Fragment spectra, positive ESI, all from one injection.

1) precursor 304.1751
69.0335 [31]; 81.0698 [56] "C6H9+"; 93.0698 [33]; 95.0854 [55] "C7H11+"; 107.0854 [37]; 109.1011 [36]; 113.0596 [1000] "C6H9O2+"; 114.0629 [33]; 121.1010 [66] "C9H13+"; 135.1166 [79] "C10H15+"; 149.1323 [46] "C11H17+"
ID: [M+NH4]+ of C14H22O6; best candidate, uncertain: C=C(C)C(=O)OCCOCCOCCOC(=O)C(=C)C. Class: Carboxylic acids and derivatives. RT 555 s.
Candidates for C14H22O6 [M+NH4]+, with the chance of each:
68% C=C(C)C(=O)OCCOCCOCCOC(=O)C(=C)C
32% none of these

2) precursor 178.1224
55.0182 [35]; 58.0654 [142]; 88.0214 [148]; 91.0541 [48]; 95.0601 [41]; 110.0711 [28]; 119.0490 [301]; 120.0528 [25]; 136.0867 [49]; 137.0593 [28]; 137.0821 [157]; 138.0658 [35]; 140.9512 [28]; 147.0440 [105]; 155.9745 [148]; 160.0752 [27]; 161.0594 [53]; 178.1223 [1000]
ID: C11H16NO+; most likely C11H16NO as [M]+. No structure assigned. RT 552 s.

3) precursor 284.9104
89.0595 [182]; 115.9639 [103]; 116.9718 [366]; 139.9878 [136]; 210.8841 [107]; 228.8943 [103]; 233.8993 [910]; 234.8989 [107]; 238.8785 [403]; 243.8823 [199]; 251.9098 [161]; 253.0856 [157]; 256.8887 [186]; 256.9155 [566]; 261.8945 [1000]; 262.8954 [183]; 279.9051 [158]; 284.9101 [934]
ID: Reads as inorganic or metal-containing ion. RT 554 s.

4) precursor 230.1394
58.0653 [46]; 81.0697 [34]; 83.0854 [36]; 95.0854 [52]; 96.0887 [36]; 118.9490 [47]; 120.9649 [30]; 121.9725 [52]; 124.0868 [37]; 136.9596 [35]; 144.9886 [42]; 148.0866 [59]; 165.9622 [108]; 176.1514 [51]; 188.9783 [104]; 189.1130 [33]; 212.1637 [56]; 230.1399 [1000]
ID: The ion is C12H16N5+. This scan alone may not settle the call. RT 553 s.

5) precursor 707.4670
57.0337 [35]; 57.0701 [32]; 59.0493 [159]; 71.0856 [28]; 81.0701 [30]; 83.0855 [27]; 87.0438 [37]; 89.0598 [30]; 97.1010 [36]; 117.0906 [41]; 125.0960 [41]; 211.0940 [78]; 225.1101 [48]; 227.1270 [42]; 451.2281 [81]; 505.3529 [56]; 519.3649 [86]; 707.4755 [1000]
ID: By mass alone: 125.0960 C8H13O+, 117.0906 C6H13O2+, 97.1010 C7H13+, 89.0598 C4H9O2+, 87.0438 C4H7O2+, 83.0855 C6H11+, 81.0701 C6H9+, 71.0856 C5H11+, 59.0493 C3H7O+, 57.0701 C4H9+, 57.0337 C3H5O+. Commonly read as 89.0598 (polyethylene glycol unit), though other structures fit. RT 551 s.

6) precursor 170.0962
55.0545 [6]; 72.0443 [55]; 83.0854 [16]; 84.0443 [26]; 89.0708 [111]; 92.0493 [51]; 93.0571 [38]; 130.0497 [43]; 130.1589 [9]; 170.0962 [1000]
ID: The ion is C12H12N+. May be an in-source fragment. RT 547 s.

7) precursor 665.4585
55.0545 [17] "C4H7+"; 57.0701 [20] "C4H9+"; 71.0855 [17] "C5H11+"; 81.0698 [16] "C6H9+"; 83.0855 [22] "C6H11+"; 95.0854 [18] "C7H11+"; 97.1011 [52] "C7H13+"; 125.0960 [52] "C8H13O+"; 183.0991 [30] "C8H16NaO3+"; 189.1121 [24] "C9H17O4+"; 211.0939 [88] "C9H16NaO4+"; 227.1276 [40] "C12H19O4+"; 311.2938 [36] "C20H39O2+"; 409.2192 [114] "C20H34NaO7+"; 455.3727 [23] "C27H51O5+"; 477.3544 [94] "C27H50NaO5+"; 505.3493 [70] "C28H50NaO6+"; 665.4590 [1000] "precursor"
ID: Tentative composition C36H66NaO9+. RT 548 s.

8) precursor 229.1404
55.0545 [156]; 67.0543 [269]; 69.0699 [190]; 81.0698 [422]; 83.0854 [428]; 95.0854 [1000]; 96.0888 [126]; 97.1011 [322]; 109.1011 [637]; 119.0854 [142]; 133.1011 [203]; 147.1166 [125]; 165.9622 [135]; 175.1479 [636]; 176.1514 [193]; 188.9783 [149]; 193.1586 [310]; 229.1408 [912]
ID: No annotation. RT 555 s.

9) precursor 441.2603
55.0545 [202] "C4H7+"; 57.0701 [799] "C4H9+"; 59.0494 [197] "C3H7O+"; 71.0854 [88] "C5H11+"; 81.0698 [120] "C6H9+"; 83.0854 [301] "C6H11+"; 87.0439 [625] "C4H7O2+"; 95.0854 [199] "C7H11+"; 101.0960 [399] "C6H13O+"; 109.1011 [135] "C8H13+"; 124.9995 [86] "C2H6O4P+"; 143.1065 [168] "C8H15O2+"; 148.9994 [83] "C4H6O4P+"; 167.0102 [750] "C4H8O5P+"; 193.0255 [125] "C6H10O5P+"; 199.0724 [161] "C6H16O5P+"; 267.0988 [1000] "C10H20O6P+"; 367.1876 [298] "C16H32O7P+ (C4H10O lost)"
ID: Tentative composition C20H42O8P+. This spectrum alone may not be enough to confirm it. RT 546 s.

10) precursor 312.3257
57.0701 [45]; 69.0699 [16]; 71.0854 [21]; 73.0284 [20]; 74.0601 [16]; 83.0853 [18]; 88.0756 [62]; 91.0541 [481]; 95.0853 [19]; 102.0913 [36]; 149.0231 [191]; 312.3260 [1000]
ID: Tentative composition C20H42NO+. RT 550 s.

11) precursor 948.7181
69.0699 [35]; 71.0855 [228] "C5H11+"; 73.0648 [108] "C4H9O+"; 83.0854 [39]; 85.1011 [181] "C6H13+"; 87.0440 [182] "C4H7O2+"; 89.0596 [1000] "C4H9O2+"; 97.1011 [73] "C7H13+"; 111.1168 [37]; 117.0908 [140] "C6H13O2+"; 130.0861 [89]; 131.0706 [50] "C6H11O3+"; 133.0858 [537] "C6H13O3+"; 177.1119 [216] "C8H17O4+"; 221.1384 [38]; 341.3409 [45] "C22H45O2+"; 385.3680 [30]; 931.6866 [37]
ID: C48H102NO16+; most likely C48H98O16 as [M+NH4]+. No structure assigned. RT 552 s.
Candidates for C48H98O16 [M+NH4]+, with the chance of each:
48% CCCCCCCCCCCCCCCCCCOCCOCCOCCOCCOCCOCCOCCOCCOCCOCCOCCOCCOCCOCCOCCO
52% none of these

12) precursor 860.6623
69.0699 [42] "C5H9+"; 71.0855 [269] "C5H11+"; 73.0648 [107] "C4H9O+"; 83.0854 [60] "C6H11+"; 85.1011 [211] "C6H13+"; 87.0439 [144] "C4H7O2+"; 89.0596 [1000] "C4H9O2+"; 97.1011 [67] "C7H13+"; 99.1165 [43] "C7H15+"; 111.1166 [36]; 117.0909 [115] "C6H13O2+"; 130.0861 [116]; 131.0702 [56] "C6H11O3+"; 133.0858 [616] "C6H13O3+"; 177.1119 [214] "C8H17O4+"; 221.1380 [34]; 341.3409 [50] "C22H45O2+"; 860.6611 [63] "precursor"
ID: Tentatively CCCCCCCCCCCCCCCCCCOCCOCCOCCOCCOCCOCCOCCOCCOCCOCCOCCOCCOCCO or a related isomer (C44H90O14, [M+NH4]+). Class: Organooxygen compounds. RT 555 s.
Candidates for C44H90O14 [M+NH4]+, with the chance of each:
58% CCCCCCCCCCCCCCCCCCOCCOCCOCCOCCOCCOCCOCCOCCOCCOCCOCCOCCOCCO
42% none of these

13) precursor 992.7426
69.0700 [32]; 71.0855 [196] "C5H11+"; 73.0648 [94] "C4H9O+"; 83.0855 [55] "C6H11+"; 85.1011 [188] "C6H13+"; 87.0440 [183] "C4H7O2+"; 89.0596 [1000] "C4H9O2+"; 97.1011 [84] "C7H13+"; 111.1167 [42] "C8H15+"; 117.0909 [117] "C6H13O2+"; 130.0863 [110]; 131.0702 [60] "C6H11O3+"; 133.0858 [578] "C6H13O3+"; 175.0962 [35]; 177.1118 [208] "C8H17O4+"; 221.1376 [32]; 341.3413 [52] "C22H45O2+"; 385.3676 [35]
ID: Tentatively CCCCCCCCCCCCCCCCCCOCCOCCOCCOCCOCCOCCOCCOCCOCCOCCOCCOCCOCCOCCOCCOCCO or a related isomer (C50H102O17, [M+NH4]+). RT 550 s.
Candidates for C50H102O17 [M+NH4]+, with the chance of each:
52% CCCCCCCCCCCCCCCCCCOCCOCCOCCOCCOCCOCCOCCOCCOCCOCCOCCOCCOCCOCCOCCOCCO
4% CC(C)CCCCCCCCCCCCCCCOCCOCCOCCOCCOCCOCCOCCOCCOCCOCCOCCOCCOCCOCCOCCOCCO
44% none of these

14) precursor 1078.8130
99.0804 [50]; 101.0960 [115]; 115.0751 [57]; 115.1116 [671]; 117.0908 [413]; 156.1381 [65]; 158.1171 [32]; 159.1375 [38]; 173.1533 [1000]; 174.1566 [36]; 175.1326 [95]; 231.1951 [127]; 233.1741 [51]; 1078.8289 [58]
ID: By mass alone: 173.1533 C10H21O2+, 156.1381 C9H18NO+, 117.0908 C6H13O2+, 115.1116 C7H15O+, 115.0751 C6H11O2+, 101.0960 C6H13O+. RT 555 s.

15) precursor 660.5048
57.0701 [203] "C4H9+"; 71.0855 [198] "C5H11+"; 81.0698 [156] "C6H9+"; 83.0854 [276] "C6H11+"; 95.0855 [188] "C7H11+"; 97.1011 [603] "C7H13+"; 107.0853 [171] "C8H11+"; 125.0960 [868] "C8H13O+"; 143.1066 [156] "C8H15O2+"; 189.1120 [1000] "C9H17O4+"; 227.1275 [759] "C12H19O4+"; 245.1381 [282] "C12H21O5+"; 313.2733 [347] "C19H37O3+"; 369.2265 [750]; 387.2372 [749] "C20H35O7+"; 455.3729 [386] "C27H51O5+"; 483.3673 [545] "C28H51O6+"; 625.4661 [533] "C36H65O8+ (H2O + NH3 lost)"
ID: Tentative composition C36H70NO9+. RT 548 s.

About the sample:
Source given for the study: built environment
Mass spectrometer: Q Exactive
Study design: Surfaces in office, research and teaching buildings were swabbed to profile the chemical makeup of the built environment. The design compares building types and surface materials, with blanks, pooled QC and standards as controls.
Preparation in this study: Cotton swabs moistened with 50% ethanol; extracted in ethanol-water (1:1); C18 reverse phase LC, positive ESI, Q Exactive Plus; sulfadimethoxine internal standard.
This injection: surface location: floor_Office; extract: 50% ethanol; material: linoleum surface swab; method: C18 positive ESI Q Exactive Plus; setting: research building
Study: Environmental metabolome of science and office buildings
